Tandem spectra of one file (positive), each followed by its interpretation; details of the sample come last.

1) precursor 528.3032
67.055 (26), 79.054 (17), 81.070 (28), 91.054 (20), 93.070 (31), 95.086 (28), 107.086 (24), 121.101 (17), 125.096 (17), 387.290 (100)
Tentative composition C24H42N5O8+. The call may need more than this one scan. Confidence 0.54. RT 304 s.
Assigned peaks: 67.055: C5H7+ | 79.054: C6H7+ | 81.070: C6H9+ | 91.054: C7H7+ | 93.070: C7H9+ | 95.086: C7H11+ | 107.086: C8H11+ | 387.290: C23H37N3O2+•

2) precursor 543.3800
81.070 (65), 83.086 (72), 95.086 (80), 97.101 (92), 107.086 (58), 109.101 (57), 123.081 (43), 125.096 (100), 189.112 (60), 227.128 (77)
Candidate ion formulas, none certain: C30H56O6P+ (score 0.52, explains 100%); C32H51N2O5+ (score 0.29, explains 100%). Top candidate: [M+H]+ of C30H55O6P. Under C30H56O6P+: fragments: 109.101 C8H13+, 107.086 C8H11+, 97.101 C7H13+, 95.086 C7H11+, 83.086 C6H11+, 81.070 C6H9+. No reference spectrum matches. RT 313 s.

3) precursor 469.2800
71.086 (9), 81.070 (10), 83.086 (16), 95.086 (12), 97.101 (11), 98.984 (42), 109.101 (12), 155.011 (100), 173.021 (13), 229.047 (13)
By mass alone: 109.101 C8H13+, 97.101 C7H13+, 95.086 C7H11+, 83.086 C6H11+, 81.070 C6H9+, 71.086 C5H11+. Formula: undetermined. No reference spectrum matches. RT 315 s.

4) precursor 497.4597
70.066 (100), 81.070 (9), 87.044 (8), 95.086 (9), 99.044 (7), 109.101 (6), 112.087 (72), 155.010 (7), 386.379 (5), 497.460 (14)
By mass alone: 109.101 C8H13+, 95.086 C7H11+, 87.044 C4H7O2+, 81.070 C6H9+, 70.066 C4H8N+. Commonly read as 70.066 (proline immonium), though other structures fit. Formula: undetermined. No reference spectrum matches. RT 337 s.

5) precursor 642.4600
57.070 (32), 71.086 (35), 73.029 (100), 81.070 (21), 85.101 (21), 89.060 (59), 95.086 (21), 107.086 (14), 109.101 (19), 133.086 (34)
By mass alone: 109.101 C8H13+, 107.086 C8H11+, 95.086 C7H11+, 89.060 C4H9O2+, 85.101 C6H13+, 81.070 C6H9+, 73.029 C3H5O2+, 71.086 C5H11+, 57.070 C4H9+. Commonly read as 89.060 (polyethylene glycol unit), though other structures fit. Candidate ion formulas, none certain: C35H64NO9+ (score 0.20, explains 100%). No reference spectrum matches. RT 337 s.

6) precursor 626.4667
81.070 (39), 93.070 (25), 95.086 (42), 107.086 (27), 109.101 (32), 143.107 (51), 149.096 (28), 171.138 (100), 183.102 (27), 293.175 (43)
By mass alone: 171.138 C10H19O2+, 149.096 C10H13O+, 143.107 C8H15O2+, 109.101 C8H13+, 107.086 C8H11+, 95.086 C7H11+, 93.070 C7H9+, 81.070 C6H9+. Formula: undetermined. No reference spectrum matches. RT 344 s.

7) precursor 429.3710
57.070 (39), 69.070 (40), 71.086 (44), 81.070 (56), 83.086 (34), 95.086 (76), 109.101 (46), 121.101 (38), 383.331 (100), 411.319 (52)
Likely formula C29H48O2 ([M+H]+, ion C29H49O2+). A better scan would help confirm this. Confidence 0.79. RT 351 s.
Assigned peaks: 57.070: C4H9+ | 69.070: C5H9+ | 71.086: C5H11+ | 81.070: C6H9+ | 83.086: C6H11+ | 95.086: C7H11+ | 109.101: C8H13+ | 383.331: C27H43O+ (C2H6O lost)
Possible structures for C29H48O2 [M+H]+ (probability): 33% CCC(CCC(C)C1CCC2C3C(=O)C=C4CC(O)CCC4(C)C3CCC12C)C(C)C | 6% Stigmastane-3,6-dione, CCC(CCC(C)C1CCC2C3CC(=O)C4CC(=O)CCC4(C)C3CCC12C)C(C)C | 3% CCC(CCC(C)C1CCC2C3C(C=O)=C4CC(O)CCC4(C)C3CCC12C)C(C)C | 58% none of these

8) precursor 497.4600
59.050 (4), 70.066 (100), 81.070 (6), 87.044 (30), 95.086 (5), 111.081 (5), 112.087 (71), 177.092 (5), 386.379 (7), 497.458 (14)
By mass alone: 95.086 C7H11+, 87.044 C4H7O2+, 81.070 C6H9+, 70.066 C4H8N+. Commonly read as 70.066 (proline immonium), though other structures fit. Formula: undetermined. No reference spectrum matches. RT 373 s.

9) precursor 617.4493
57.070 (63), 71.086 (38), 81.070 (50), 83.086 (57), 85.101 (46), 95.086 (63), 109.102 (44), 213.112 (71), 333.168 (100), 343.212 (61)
By mass alone: 109.102 C8H13+, 95.086 C7H11+, 85.101 C6H13+, 83.086 C6H11+, 81.070 C6H9+, 71.086 C5H11+, 57.070 C4H9+. Formula: undetermined. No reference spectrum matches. RT 382 s.

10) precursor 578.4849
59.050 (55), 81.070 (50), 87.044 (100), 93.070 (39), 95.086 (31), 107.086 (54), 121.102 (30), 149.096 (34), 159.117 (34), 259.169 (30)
By mass alone: 159.117 C12H15+, 149.096 C10H13O+, 107.086 C8H11+, 95.086 C7H11+, 93.070 C7H9+, 87.044 C4H7O2+, 81.070 C6H9+, 59.050 C3H7O+. Formula: undetermined. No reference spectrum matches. RT 393 s.

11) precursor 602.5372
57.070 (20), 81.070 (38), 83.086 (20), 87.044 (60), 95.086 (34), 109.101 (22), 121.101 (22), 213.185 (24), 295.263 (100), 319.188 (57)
By mass alone: 109.101 C8H13+, 95.086 C7H11+, 87.044 C4H7O2+, 83.086 C6H11+, 81.070 C6H9+, 57.070 C4H9+. Formula: undetermined. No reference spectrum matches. RT 405 s.

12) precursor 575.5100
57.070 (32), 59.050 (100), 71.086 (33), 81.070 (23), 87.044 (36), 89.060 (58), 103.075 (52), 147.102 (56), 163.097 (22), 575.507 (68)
By mass alone: 89.060 C4H9O2+, 87.044 C4H7O2+, 81.070 C6H9+, 71.086 C5H11+, 59.050 C3H7O+, 57.070 C4H9+. Commonly read as 89.060 (polyethylene glycol unit), though other structures fit. Formula: undetermined. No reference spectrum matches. RT 425 s.

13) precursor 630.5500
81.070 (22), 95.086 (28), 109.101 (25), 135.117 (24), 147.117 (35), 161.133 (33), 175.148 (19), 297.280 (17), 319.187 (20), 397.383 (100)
By mass alone: 161.133 C12H17+, 147.117 C11H15+, 135.117 C10H15+, 109.101 C8H13+, 95.086 C7H11+, 81.070 C6H9+. Formula: undetermined. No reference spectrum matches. RT 438 s.

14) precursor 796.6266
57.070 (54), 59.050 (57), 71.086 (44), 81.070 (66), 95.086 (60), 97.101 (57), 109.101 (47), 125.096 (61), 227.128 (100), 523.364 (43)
By mass alone: 109.101 C8H13+, 97.101 C7H13+, 95.086 C7H11+, 81.070 C6H9+, 71.086 C5H11+, 59.050 C3H7O+, 57.070 C4H9+. Formula: undetermined. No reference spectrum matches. RT 444 s.

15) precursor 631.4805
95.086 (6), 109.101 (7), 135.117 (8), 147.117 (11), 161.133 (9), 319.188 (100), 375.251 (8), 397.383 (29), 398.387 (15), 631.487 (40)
By mass alone: 161.133 C12H17+, 147.117 C11H15+, 135.117 C10H15+, 109.101 C8H13+, 95.086 C7H11+. Candidate ion formulas, none certain: C34H68N2O6P+ (score 0.42, explains 100%). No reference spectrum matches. RT 444 s.

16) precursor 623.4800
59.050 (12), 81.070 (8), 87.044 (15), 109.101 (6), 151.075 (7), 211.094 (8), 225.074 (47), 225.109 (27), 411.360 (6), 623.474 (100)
By mass alone: 109.101 C8H13+, 87.044 C4H7O2+, 81.070 C6H9+, 59.050 C3H7O+. Formula: undetermined. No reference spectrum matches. RT 447 s.

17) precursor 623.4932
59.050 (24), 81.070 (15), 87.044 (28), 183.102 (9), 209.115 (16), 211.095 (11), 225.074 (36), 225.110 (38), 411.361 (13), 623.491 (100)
By mass alone: 87.044 C4H7O2+, 81.070 C6H9+, 59.050 C3H7O+. Formula: undetermined. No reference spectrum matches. RT 449 s.

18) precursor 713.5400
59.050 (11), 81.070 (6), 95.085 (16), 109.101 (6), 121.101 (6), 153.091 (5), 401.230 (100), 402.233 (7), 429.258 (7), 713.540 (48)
By mass alone: 109.101 C8H13+, 95.085 C7H11+, 81.070 C6H9+, 59.050 C3H7O+. Formula: undetermined. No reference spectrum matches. RT 450 s.

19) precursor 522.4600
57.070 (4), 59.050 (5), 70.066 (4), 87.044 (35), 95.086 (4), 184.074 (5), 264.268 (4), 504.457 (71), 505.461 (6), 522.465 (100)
By mass alone: 95.086 C7H11+, 87.044 C4H7O2+, 70.066 C4H8N+, 59.050 C3H7O+, 57.070 C4H9+. Formula: undetermined. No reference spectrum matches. RT 458 s.

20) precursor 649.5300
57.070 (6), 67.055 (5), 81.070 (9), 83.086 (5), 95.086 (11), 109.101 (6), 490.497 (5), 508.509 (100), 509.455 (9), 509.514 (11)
Tentative composition C35H74N2O6P+. This ion alone may not settle the call. Confidence 0.54. RT 464 s.
Assigned peaks: 57.070: C4H9+ | 67.055: C5H7+ | 81.070: C6H9+ | 83.086: C6H11+ | 95.086: C7H11+ | 109.101: C8H13+ | 490.497: C33H64NO+ | 508.509: C33H66NO2+

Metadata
Source: Homo sapiens
MS platform: Q Exactive
Clinical group: healthy
Method: C18 positive ESI, Q Exactive
Extract: ethanol-water (9:1)
Material: anal region
Dataset: Amerindians UrbanizationGradient
